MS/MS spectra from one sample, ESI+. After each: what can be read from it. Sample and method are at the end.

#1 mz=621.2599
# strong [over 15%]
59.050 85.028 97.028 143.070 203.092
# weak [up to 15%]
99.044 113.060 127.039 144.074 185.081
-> Best ion formula, uncertain: C24H45O18+. Class: Organooxygen compounds. (p = 0.81). tR 0.4 min.
Peak assignments: 203.092 C9H15O5+ | 185.081 C9H13O4+ | 143.070 C7H11O3+ | 127.039 C6H7O3+ | 113.060 C6H9O2+ | 99.044 C5H7O2+ | 97.028 C5H5O2+ | 85.028 C4H5O2+ | 59.050 C3H7O+

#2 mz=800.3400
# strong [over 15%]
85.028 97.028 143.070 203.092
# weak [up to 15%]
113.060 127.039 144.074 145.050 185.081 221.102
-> By mass alone: 145.050 C6H9O4+, 143.070 C7H11O3+, 127.039 C6H7O3+, 113.060 C6H9O2+, 97.028 C5H5O2+, 85.028 C4H5O2+. tR 0.4 min.

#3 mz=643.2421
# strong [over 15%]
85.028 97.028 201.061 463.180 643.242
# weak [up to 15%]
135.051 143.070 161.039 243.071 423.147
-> Likely formula C24H44O18 ([M+Na]+, ion C24H44NaO18+). Class: Organooxygen compounds. Another ion of the same compound would help confirm this. (p = 0.83). tR 0.4 min.
Peak assignments: 643.242 precursor | 463.180 C18H32NaO12+ | 423.147 C15H28NaO12+ | 243.071 C7H15O9+ | 201.061 C5H13O8+ | 143.070 C7H11O3+ | 97.028 C5H5O2+ | 85.028 C4H5O2+

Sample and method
Organism or sample type: Homo sapiens
Instrument: Q Exactive
Clinical group: schizophrenia
Method: positive mode, Q Exactive
Material: stool
Project: Schizophrenia and aging study
Tags: Metabolomics, Stool, LC/MS
Accession: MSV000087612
